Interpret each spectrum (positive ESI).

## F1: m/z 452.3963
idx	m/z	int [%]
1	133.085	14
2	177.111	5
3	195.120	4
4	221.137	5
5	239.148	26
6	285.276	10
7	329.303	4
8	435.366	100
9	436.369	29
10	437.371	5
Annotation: [M+NH4]+ of C24H50O6; a weak lead is CCCCCCCCCCCCCCOCCOCCOCCOCCOCCO or something close to it. Class: Organooxygen compounds. RT 7.4 min.
Ranked candidates for C24H50O6 [M+NH4]+: 0.64 CCCCCCCCCCCCCCOCCOCCOCCOCCOCCO; 0.36 other
Peak assignments: 195.120 C8H19O5+; 239.148 C10H23O6+; 435.366 C24H51O6+

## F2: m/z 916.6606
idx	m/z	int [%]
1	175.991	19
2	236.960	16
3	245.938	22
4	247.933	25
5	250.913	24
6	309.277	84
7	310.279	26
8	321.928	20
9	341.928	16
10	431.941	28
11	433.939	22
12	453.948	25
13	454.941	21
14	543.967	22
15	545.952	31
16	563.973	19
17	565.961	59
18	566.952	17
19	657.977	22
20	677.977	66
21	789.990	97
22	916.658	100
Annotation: Tentative composition C50H95NO11P+. Another ion of the same compound would help confirm this. Much of the strong signal is not assigned to this ion. RT 7.6 min.

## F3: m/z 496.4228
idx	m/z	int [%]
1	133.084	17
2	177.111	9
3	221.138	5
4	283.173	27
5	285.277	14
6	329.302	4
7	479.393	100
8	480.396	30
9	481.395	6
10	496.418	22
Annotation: [M+NH4]+ of C26H54O7; a weak lead is 3,6,9,12,15,18-Hexaoxadotriacontan-1-ol, CCCCCCCCCCCCCCOCCOCCOCCOCCOCCOCCO or something close to it. Class: Organooxygen compounds. RT 7.3 min.
Ranked candidates for C26H54O7 [M+NH4]+: 0.66 3,6,9,12,15,18-Hexaoxadotriacontan-1-ol, CCCCCCCCCCCCCCOCCOCCOCCOCCOCCOCCO; 0.34 other
Peak assignments: 283.173 C12H27O7+; 479.393 C26H55O7+; 496.418 C26H58NO7+ (precursor)

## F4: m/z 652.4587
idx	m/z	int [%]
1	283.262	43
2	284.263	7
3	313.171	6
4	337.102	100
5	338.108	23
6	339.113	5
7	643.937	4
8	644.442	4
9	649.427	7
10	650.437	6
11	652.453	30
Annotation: Tentative composition C31H67NNaO11+. Another ion of the same compound would help confirm this. RT 7.3 min.

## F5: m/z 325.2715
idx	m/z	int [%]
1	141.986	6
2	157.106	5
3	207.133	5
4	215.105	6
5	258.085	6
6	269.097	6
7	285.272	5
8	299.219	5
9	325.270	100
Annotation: Tentative composition C20H37O3+. A better scan would help confirm this. RT 7.4 min.

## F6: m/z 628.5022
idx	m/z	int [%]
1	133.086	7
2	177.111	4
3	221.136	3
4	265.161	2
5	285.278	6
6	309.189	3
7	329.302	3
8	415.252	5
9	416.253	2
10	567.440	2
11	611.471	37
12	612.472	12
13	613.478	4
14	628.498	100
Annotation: [M+NH4]+ of C32H66O10; a weak lead is CCCCCCCCCCCCCCOCCOCCOCCOCCOCCOCCOCCOCCOCCO or something close to it. Class: Organooxygen compounds. RT 7.3 min.
Ranked candidates for C32H66O10 [M+NH4]+: 0.52 CCCCCCCCCCCCCCOCCOCCOCCOCCOCCOCCOCCOCCOCCO; 0.48 other
Peak assignments: 133.086 C6H13O3+; 177.111 C8H17O4+; 221.136 C10H21O5+; 265.161 C12H25O6+; 285.278 C18H37O2+; 309.189 C14H29O7+; 329.302 C20H41O3+; 415.252 C18H39O10+; 567.440 C30H63O9+; 611.471 C32H67O10+; 628.498 C32H70NO10+ (precursor)

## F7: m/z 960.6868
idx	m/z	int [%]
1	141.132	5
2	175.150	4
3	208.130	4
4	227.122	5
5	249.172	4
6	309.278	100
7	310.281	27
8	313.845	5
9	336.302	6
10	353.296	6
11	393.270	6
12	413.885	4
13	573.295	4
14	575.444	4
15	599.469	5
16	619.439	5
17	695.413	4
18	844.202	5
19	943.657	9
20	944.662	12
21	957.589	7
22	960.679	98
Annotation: Tentative composition C52H99NO12P+. Another ion of the same compound would help confirm this. RT 7.6 min.
Peak assignments: 309.278 C20H37O2+; 573.295 C25H50O12P+; 695.413 C34H64O12P+; 943.657 C52H96O12P+; 944.662 C51H95NO12P+; 960.679 C52H99NO12P+ (precursor)

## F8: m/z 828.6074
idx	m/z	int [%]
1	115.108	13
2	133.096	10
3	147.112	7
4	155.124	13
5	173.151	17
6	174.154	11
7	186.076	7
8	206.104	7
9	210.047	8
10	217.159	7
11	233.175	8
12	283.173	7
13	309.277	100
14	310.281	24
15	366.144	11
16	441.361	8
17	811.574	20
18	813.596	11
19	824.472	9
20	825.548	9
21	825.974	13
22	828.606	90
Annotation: [M+NH4]+ of C42H82O14; a weak lead is CCCCCCCCC=CCCCCCCCC(=O)OCCOCCOCCOCCOCCOCCOCCOCCOCCOCCOCCOCCO or something close to it. A better scan would help confirm this. RT 7.6 min.
Ranked candidates for C42H82O14 [M+NH4]+: 0.50 CCCCCCCCC=CCCCCCCCC(=O)OCCOCCOCCOCCOCCOCCOCCOCCOCCOCCOCCOCCO; 0.04 CCCCCCCCC=CCCCCCCCC(=O)C(O)COCCOCCOCCOCCOCCOCCOCCOCCOCCOCCOCCO; 0.46 other
Peak assignments: 173.151 C10H21O2+; 186.076 C8H12NO4+; 217.159 C15H21O+; 233.175 C12H25O4+; 283.173 C12H27O7+; 309.277 C20H37O2+; 811.574 C42H83O14+; 828.606 C42H86NO14+ (precursor)

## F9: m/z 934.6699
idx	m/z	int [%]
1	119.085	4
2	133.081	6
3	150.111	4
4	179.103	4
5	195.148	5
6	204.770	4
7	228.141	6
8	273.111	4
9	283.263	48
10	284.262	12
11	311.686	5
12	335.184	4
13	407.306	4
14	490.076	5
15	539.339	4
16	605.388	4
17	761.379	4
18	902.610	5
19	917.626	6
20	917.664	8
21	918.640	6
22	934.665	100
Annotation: Tentative composition C50H97NO12P+. A better scan would help confirm this. RT 7.5 min.
Ranked candidates for C50H93O12P [M+NH4]+: 0.09 CCCCCCCC=CCCCCCCCCCCC=CCCCCC(=O)OC(COC(=O)CCCCC=CCCCCCCCCC)COP(=O)(O)OC(CO)C(O)C(O)CO; 0.04 CCCCCCCC=CCCCCCCCCCCC=CCCCCC(=O)OCC(COP(=O)(O)OC(CO)C(O)C(O)CO)OC(=O)CCCCC=CCCCCCCCCC; 0.87 other
Peak assignments: 119.085 C9H11+; 150.111 C6H16NO3+; 283.263 C18H35O2+; 335.184 C19H27O5+; 918.640 C49H93NO12P+; 934.665 C50H97NO12P+ (precursor)

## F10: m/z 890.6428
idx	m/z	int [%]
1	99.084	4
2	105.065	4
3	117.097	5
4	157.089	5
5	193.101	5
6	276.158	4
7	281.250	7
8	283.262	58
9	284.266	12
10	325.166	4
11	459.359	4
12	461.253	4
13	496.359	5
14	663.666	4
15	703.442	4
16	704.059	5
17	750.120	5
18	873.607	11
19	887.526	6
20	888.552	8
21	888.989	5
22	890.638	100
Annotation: Tentative composition C48H93NO11P+. A better scan would help confirm this. RT 7.5 min.
Peak assignments: 193.101 C15H13+; 276.158 C16H22NO3+; 283.262 C18H35O2+; 496.359 C28H50NO6+; 663.666 C44H87O3+; 890.638 C48H93NO11P+ (precursor)

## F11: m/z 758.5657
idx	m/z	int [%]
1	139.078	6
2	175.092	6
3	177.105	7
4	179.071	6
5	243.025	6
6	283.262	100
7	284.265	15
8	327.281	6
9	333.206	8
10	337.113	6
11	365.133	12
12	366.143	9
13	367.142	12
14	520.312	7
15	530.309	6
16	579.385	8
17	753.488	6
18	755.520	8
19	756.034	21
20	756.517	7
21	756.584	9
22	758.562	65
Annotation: [M+NH4]+ of C38H76O13; a weak lead is CCCCCCCCCCCCCCCC(=O)OCCOCCOCCOCCOCCOCCOCCOCCOCCOCCOCCO or something close to it. A better scan would help confirm this. RT 7.5 min.
Ranked candidates for C38H76O13 [M+NH4]+: 0.62 CCCCCCCCCCCCCCCC(=O)OCCOCCOCCOCCOCCOCCOCCOCCOCCOCCOCCO; 0.38 other
Peak assignments: 179.071 C10H11O3+; 283.262 C18H35O2+; 333.206 C20H29O4+; 337.113 C13H21O10+; 530.309 C23H48NO12+; 758.562 C38H80NO13+ (precursor)

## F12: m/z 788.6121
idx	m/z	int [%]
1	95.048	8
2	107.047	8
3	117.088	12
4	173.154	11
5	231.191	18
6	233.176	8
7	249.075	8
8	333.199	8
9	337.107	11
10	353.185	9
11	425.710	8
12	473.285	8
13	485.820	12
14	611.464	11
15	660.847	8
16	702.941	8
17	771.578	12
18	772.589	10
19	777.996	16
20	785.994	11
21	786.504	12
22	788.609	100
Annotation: Tentative composition C40H86NO13+. Another ion of the same compound would help confirm this. RT 7.4 min.

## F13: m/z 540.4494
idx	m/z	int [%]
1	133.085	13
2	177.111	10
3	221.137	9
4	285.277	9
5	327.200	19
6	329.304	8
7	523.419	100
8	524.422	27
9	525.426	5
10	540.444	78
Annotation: [M+NH4]+ of C28H58O8; a weak lead is CCCCCCCCCCCCCCOCCOCCOCCOCCOCCOCCOCCO or something close to it. RT 7.3 min.
Ranked candidates for C28H58O8 [M+NH4]+: 0.65 CCCCCCCCCCCCCCOCCOCCOCCOCCOCCOCCOCCO; 0.35 other
Peak assignments: 285.277 C18H37O2+; 327.200 C14H31O8+; 523.419 C28H59O8+; 540.444 C28H62NO8+ (precursor)

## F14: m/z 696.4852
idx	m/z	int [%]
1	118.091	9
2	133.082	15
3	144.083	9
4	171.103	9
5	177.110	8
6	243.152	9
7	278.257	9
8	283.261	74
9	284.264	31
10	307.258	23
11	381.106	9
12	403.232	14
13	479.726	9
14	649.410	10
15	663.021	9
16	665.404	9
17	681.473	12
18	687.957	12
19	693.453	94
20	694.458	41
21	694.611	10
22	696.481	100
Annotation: Tentative composition C33H71NNaO12+. Another ion of the same compound would help confirm this. RT 7.3 min.

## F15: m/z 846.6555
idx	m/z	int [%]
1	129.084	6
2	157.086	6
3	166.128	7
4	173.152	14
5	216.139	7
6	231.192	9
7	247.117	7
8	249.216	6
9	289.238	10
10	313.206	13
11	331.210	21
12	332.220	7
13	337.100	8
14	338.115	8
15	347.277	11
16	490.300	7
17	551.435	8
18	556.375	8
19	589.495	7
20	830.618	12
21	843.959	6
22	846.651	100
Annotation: Tentative composition C43H92NO14+. Class: Organooxygen compounds. A better scan would help confirm this. RT 7.7 min.
Peak assignments: 157.086 C8H13O3+; 173.152 C10H21O2+; 216.139 C14H18NO+; 231.192 C13H27O3+; 247.117 C11H19O6+; 331.210 C17H31O6+; 332.220 C20H30NO3+; 347.277 C19H39O5+; 830.618 C42H88NO14+; 846.651 C43H92NO14+ (precursor)

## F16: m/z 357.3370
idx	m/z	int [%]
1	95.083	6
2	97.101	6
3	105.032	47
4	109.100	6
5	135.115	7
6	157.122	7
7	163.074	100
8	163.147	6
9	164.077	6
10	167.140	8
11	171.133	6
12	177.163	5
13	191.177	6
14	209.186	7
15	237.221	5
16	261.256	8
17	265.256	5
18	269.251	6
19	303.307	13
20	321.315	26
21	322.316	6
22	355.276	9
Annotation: Tentative composition C22H45O3+. A better scan would help confirm this. RT 7.6 min.

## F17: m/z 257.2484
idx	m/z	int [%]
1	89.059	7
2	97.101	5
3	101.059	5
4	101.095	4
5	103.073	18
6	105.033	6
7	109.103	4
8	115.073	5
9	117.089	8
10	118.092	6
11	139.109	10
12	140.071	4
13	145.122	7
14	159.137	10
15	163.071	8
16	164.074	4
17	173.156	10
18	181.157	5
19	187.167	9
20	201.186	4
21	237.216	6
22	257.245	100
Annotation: Tentative composition C16H33O2+. RT 7.6 min.

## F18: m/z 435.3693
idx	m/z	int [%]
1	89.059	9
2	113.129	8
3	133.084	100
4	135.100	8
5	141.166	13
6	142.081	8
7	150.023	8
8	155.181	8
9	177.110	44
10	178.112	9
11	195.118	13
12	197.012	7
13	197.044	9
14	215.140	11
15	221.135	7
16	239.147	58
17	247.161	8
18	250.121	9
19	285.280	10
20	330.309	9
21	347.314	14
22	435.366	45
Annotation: Ion C24H51O6+, likely [M+H]+ of C24H50O6; structure open. RT 7.4 min.
Ranked candidates for C24H50O6 [M+H]+: 0.47 CCCCCCCCCCCCCCOCCOCCOCCOCCOCCO; 0.04 CCCCCCCCOCCOCCOCCOCCOCCOCCCCCC; 0.04 CCCCCCCOCCOCCOCCOCCOCCOCCCCCCC; 0.45 other
Peak assignments: 135.100 C6H15O3+; 239.147 C10H23O6+; 285.280 C18H37O2+; 347.314 C20H43O4+; 435.366 C24H51O6+ (precursor)

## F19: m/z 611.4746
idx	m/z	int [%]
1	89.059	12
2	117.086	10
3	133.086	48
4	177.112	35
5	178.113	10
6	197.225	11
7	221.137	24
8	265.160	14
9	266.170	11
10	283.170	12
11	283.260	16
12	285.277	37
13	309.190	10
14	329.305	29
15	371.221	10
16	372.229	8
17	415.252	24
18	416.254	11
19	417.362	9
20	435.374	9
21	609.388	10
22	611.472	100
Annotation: Tentative composition C32H67O10+. RT 7.3 min.
Ranked candidates for C32H66O10 [M+H]+: 0.37 CCCCCCCCCCCCCCOCCOCCOCCOCCOCCOCCOCCOCCOCCO; 0.06 CC(C)(C)OCCCCCCCCCCCCOCCOCCOCCOCCOCCOCCOCCOCCO; 0.05 CCCCCCCCCCCCOCCC(C)OCCOCCOCCOCCOCCOCCOCCOCCO; 0.04 CCCCCCCCCCCCOCC(CC)OCCOCCOCCOCCOCCOCCOCCOCCO; 0.48 other
Peak assignments: 89.059 C4H9O2+; 133.086 C6H13O3+; 177.112 C8H17O4+; 197.225 C14H29+; 221.137 C10H21O5+; 265.160 C19H21O+; 283.170 C19H23O2+; 283.260 C18H35O2+; 285.277 C18H37O2+; 309.190 C14H29O7+; 329.305 C20H41O3+; 371.221 C16H35O9+; 415.252 C18H39O10+; 611.472 C32H67O10+ (precursor)

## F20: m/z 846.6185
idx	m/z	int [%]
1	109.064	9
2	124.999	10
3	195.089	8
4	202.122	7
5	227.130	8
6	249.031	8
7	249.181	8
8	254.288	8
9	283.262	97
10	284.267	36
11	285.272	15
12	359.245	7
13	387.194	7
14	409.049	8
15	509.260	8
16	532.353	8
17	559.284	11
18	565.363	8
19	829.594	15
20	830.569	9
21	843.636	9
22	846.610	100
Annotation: Tentative composition C46H89NO10P+. A better scan would help confirm this. RT 7.5 min.
Peak assignments: 109.064 C7H9O+; 124.999 C2H6O4P+; 202.122 C13H16NO+; 249.181 C16H25O2+; 283.262 C18H35O2+; 532.353 C24H55NO9P+; 829.594 C46H86O10P+; 846.610 C46H89NO10P+ (precursor)

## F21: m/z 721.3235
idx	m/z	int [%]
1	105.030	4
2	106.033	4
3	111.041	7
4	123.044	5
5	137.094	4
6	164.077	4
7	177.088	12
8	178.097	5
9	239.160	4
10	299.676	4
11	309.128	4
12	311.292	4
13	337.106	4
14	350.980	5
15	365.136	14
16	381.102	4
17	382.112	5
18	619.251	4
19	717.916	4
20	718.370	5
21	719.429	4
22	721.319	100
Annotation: Ion C38H50NaO12+, likely [M+Na]+ of C38H50O12; structure open. A better scan would help confirm this. RT 7.3 min.
Peak assignments: 105.030 C5H6NaO+; 111.041 C4H8NaO2+; 123.044 C7H7O2+; 177.088 C9H14NaO2+; 239.160 C12H24NaO3+; 311.292 C20H39O2+; 721.319 C38H50NaO12+ (precursor)

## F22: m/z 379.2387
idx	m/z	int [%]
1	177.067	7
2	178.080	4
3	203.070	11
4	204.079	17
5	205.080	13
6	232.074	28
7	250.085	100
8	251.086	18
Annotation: [M+NH4]+ of C24H27NO2; best candidate, uncertain: Octocrylene, CCCCC(CC)COC(=O)C(C#N)=C(c1ccccc1)c1ccccc1. Class: Benzene and substituted derivatives. RT 7.3 min.
Ranked candidates for C24H27NO2 [M+NH4]+: 0.54 Octocrylene, CCCCC(CC)COC(=O)C(C#N)=C(c1ccccc1)c1ccccc1; 0.46 other
Peak assignments: 204.079 C15H10N+; 250.085 C16H12NO2+

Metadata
Organism or sample type: Homo sapiens
Instrument: maXis
Study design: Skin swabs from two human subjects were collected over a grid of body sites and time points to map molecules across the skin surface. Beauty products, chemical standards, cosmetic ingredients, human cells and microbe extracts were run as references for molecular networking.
Material: skin swab
Dataset: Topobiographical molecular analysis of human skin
